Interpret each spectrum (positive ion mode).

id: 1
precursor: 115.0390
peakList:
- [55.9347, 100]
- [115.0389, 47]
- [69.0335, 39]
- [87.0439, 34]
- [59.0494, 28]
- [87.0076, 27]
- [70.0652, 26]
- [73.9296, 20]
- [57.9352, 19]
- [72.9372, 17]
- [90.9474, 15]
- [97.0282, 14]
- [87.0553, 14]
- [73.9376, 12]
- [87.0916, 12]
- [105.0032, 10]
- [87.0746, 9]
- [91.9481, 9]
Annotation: Mass differences fit H2O to 97.0282, CO to 87.0439, C2H4 to 87.0076, CH2O2 to 69.0335. Small ions: 97.0282 C5H5O2+, 87.0439 C4H7O2+, 87.0076 C3H3O3+, 69.0335 C4H5O+, 59.0494 C3H7O+. No formula scored well. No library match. It comes off at 120 s.

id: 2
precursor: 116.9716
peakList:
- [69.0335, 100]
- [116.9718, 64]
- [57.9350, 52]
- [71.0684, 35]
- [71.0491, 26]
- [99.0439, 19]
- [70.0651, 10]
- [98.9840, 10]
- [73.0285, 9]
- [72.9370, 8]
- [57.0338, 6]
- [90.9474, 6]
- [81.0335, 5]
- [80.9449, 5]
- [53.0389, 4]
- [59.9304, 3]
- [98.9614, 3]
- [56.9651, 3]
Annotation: No formula scored well. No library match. It comes off at 123 s.

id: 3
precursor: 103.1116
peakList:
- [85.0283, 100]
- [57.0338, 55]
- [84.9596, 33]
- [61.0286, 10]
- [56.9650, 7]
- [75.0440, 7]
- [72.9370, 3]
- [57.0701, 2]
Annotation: C6H15O+; most likely C6H14O as [M+H]+. No structure assigned. Much of the strong signal is not assigned to this ion. It comes off at 116 s.

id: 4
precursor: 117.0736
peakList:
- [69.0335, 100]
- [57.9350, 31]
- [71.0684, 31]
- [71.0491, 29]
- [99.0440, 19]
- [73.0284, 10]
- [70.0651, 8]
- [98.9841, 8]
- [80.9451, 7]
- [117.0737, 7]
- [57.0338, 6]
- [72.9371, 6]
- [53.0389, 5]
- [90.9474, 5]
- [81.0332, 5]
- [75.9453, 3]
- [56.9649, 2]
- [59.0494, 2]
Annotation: Ion formula probably C5H10NO2+. What was isolated is the M+1 isotope of that ion. It comes off at 125 s.

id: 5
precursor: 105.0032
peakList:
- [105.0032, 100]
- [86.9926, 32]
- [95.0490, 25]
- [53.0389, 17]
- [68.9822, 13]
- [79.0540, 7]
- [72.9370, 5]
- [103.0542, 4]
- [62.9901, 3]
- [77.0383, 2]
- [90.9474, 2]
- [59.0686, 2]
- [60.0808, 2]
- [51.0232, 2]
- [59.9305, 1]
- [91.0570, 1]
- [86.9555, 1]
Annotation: Mass differences fit H2O to 86.9926, 2 H2O to 68.9822. No formula scored well. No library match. It comes off at 129 s.

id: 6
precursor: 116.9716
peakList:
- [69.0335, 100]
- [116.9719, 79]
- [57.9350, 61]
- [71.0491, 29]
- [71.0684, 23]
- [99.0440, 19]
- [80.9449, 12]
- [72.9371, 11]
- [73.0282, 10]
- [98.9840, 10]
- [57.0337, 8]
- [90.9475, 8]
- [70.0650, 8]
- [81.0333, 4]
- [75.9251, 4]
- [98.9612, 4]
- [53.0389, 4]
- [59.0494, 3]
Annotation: No formula scored well. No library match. It comes off at 131 s.

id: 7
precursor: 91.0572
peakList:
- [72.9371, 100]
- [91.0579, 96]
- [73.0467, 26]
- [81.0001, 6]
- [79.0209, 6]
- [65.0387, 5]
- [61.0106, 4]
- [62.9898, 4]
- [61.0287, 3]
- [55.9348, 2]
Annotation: Mass differences fit H2O to 73.0467. No formula scored well. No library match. It comes off at 127 s.

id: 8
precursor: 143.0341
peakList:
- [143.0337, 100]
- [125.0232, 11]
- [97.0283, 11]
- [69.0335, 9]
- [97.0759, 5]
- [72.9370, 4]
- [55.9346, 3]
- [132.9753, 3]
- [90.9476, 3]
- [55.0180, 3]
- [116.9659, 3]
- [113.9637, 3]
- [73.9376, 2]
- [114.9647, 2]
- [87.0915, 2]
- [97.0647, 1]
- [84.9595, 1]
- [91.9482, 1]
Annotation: C6H7O4+; most likely C6H6O4 as [M+H]+. No structure assigned. It comes off at 129 s.

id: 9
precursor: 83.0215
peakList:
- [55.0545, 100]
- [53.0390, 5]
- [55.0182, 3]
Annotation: Ion formula probably CH4N2NaO+. It comes off at 128 s.

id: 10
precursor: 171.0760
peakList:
- [171.0760, 100, "precursor"]
- [89.0708, 25, "C3H9N2O+"]
- [125.0707, 14, "C6H9N2O+"]
- [72.0443, 11, "C3H6NO+"]
- [96.0680, 8]
- [83.0853, 3, "C6H11+"]
- [130.9816, 2]
- [55.0543, 1]
- [97.0758, 1]
- [95.0598, 1]
- [58.0191, 1]
- [115.0339, 1]
Annotation: [M+H]+ of C7H10N2O3; best candidate, uncertain: 1-methyl-5-imidazolelactic acid, Cn1cncc1CC(O)C(=O)O. It comes off at 130 s.
Ranked candidates for C7H10N2O3 [M+H]+: 1-methyl-5-imidazolelactic acid, Cn1cncc1CC(O)C(=O)O: 0.51; other: 0.49

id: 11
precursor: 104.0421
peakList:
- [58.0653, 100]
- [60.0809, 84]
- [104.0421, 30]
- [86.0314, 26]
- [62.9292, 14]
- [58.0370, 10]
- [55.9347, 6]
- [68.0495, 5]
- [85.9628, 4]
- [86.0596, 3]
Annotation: Mass differences fit H2O to 86.0314, CH2O2 to 58.0370. Small ions: 58.0653 C3H8N+. No formula scored well. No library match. It comes off at 131 s.

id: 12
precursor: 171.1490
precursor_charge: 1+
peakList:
- [171.1491, 100, "precursor"]
- [89.0708, 53, "C3H9N2O+"]
- [72.0444, 27, "C3H6NO+"]
- [83.0854, 7, "C6H11+"]
- [143.0817, 4]
- [55.0544, 3, "C4H7+"]
- [86.0600, 2]
- [130.9819, 2]
- [125.0705, 1]
- [78.1100, 1]
- [56.9596, 1]
Annotation: C9H19N2O+; most likely C9H18N2O as [M+H]+. No structure assigned. It comes off at 118 s.
Ranked candidates for C9H18N2O [M+H]+: 3-Cyclohexyl-1,1-dimethylurea, CN(C)C(=O)NC1CCCCC1: 0.28; other: 0.72

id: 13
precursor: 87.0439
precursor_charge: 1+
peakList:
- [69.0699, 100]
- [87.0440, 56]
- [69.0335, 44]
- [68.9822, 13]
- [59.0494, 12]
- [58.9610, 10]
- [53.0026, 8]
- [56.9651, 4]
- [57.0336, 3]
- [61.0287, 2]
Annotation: The ion is C4H7O2+. A better scan would help confirm this. It comes off at 128 s.

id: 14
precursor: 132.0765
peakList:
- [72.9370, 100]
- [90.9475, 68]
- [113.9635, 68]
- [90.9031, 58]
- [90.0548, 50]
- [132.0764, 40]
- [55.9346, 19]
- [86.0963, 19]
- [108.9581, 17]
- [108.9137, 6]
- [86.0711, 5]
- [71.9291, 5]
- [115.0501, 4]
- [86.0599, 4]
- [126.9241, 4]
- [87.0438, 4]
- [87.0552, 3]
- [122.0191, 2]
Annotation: The ion is C4H10N3O2+. Much of the strong signal is not assigned to this ion. It comes off at 130 s.

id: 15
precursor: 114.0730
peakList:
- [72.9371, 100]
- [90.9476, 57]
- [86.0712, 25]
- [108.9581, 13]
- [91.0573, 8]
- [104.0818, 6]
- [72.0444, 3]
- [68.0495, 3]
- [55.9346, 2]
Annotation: No formula scored well. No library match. It comes off at 122 s.

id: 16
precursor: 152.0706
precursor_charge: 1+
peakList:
- [152.0705, 100, "precursor"]
- [110.0600, 55, "C6H8NO+"]
- [92.9001, 8]
- [88.0391, 8, "C3H6NO2+"]
- [133.9271, 4]
- [134.0603, 4, "C8H8NO+"]
- [107.9594, 3]
- [111.0437, 3, "C6H7O2+"]
- [124.0755, 2, "C7H10NO+"]
- [96.0804, 2]
- [110.9106, 2]
- [124.0190, 2]
- [104.8567, 2]
- [98.9547, 2]
- [82.0651, 1]
- [56.9066, 1]
Annotation: [M+H]+ of C8H9NO2; best candidate, uncertain: Acetaminophen, CC(=O)Nc1ccc(O)cc1. It comes off at 127 s.
Ranked candidates for C8H9NO2 [M+H]+: Acetaminophen, CC(=O)Nc1ccc(O)cc1: 0.70; other: 0.30

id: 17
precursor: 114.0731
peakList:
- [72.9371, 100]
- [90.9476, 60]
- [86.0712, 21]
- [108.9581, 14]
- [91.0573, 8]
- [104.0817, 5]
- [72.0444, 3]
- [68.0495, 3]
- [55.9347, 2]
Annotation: No formula scored well. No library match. It comes off at 129 s.

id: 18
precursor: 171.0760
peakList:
- [171.0760, 100, "precursor"]
- [89.0708, 71, "C3H9N2O+"]
- [72.0444, 30, "C3H6NO+"]
- [125.0708, 14, "C6H9N2O+"]
- [130.9818, 8]
- [96.0681, 8]
- [83.0854, 7, "C6H11+"]
- [116.9662, 4]
- [55.0545, 3, "C4H7+"]
- [141.9707, 2]
- [164.0750, 2]
Annotation: [M+H]+ of C7H10N2O3; best candidate, uncertain: 1-methyl-5-imidazolelactic acid, Cn1cncc1CC(O)C(=O)O. It comes off at 124 s.
Ranked candidates for C7H10N2O3 [M+H]+: 1-methyl-5-imidazolelactic acid, Cn1cncc1CC(O)C(=O)O: 0.51; other: 0.49

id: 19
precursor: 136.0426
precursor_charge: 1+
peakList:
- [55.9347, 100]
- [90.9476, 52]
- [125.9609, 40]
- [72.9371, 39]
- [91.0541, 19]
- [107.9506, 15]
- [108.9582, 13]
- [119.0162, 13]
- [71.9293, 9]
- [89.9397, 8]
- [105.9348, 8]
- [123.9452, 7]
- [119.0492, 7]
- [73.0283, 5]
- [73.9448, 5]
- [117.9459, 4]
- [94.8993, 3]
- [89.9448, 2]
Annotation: The ion is C4H10NO2S+. A better scan would help confirm this. Much of the strong signal is not assigned to this ion. It comes off at 125 s.

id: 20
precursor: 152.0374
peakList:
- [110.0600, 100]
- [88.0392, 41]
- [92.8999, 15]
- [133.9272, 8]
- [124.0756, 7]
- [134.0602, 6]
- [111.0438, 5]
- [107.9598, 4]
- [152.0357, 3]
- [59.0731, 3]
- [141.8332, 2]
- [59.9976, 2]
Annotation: Ion formula probably C4H10NO3S+. This spectrum alone may not be enough to confirm it. It comes off at 126 s.

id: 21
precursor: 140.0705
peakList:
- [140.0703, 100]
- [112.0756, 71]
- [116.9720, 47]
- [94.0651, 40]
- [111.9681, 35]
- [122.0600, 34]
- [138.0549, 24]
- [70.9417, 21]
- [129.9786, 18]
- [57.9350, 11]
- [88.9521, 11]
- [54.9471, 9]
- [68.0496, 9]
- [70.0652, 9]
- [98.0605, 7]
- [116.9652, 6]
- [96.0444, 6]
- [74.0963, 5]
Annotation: Ion formula probably C7H10NO2+. It comes off at 121 s.

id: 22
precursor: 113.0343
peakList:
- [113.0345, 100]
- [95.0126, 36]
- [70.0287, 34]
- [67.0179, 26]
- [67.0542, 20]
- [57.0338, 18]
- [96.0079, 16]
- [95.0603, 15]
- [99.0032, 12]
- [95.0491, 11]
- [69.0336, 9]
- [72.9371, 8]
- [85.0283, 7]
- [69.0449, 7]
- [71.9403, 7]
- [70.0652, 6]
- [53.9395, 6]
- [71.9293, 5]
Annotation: C4H5N2O2+; most likely C4H4N2O2 as [M+H]+. No structure assigned. It comes off at 122 s.

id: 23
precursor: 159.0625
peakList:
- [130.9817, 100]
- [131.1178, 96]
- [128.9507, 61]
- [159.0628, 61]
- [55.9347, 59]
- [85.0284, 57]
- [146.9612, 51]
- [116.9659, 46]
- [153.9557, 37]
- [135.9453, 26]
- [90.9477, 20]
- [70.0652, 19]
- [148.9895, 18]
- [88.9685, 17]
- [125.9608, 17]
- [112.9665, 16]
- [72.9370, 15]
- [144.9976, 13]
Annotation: Small ions: 85.0284 C4H5O2+. No formula scored well. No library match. It comes off at 124 s.

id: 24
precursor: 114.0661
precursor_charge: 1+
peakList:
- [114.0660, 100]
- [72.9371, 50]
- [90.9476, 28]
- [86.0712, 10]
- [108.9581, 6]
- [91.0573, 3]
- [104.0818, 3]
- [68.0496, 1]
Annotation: The ion is C4H8N3O+. A better scan would help confirm this. It comes off at 129 s.

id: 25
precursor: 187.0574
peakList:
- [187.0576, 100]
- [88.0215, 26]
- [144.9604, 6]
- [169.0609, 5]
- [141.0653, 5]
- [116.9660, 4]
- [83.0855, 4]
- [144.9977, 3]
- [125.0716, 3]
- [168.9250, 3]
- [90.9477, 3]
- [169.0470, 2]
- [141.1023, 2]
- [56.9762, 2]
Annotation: The ion is C6H12NaO5+. Another ion of the same compound would help confirm this. It comes off at 125 s.

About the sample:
Organism or sample type: Homo sapiens
Preparation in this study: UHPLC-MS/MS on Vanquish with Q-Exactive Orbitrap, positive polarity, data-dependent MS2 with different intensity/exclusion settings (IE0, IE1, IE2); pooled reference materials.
Sample metadata: method: LC-MS/MS positive, data-dependent MS2 setting IE2; material: plasma (reference material SRM 1950)
Data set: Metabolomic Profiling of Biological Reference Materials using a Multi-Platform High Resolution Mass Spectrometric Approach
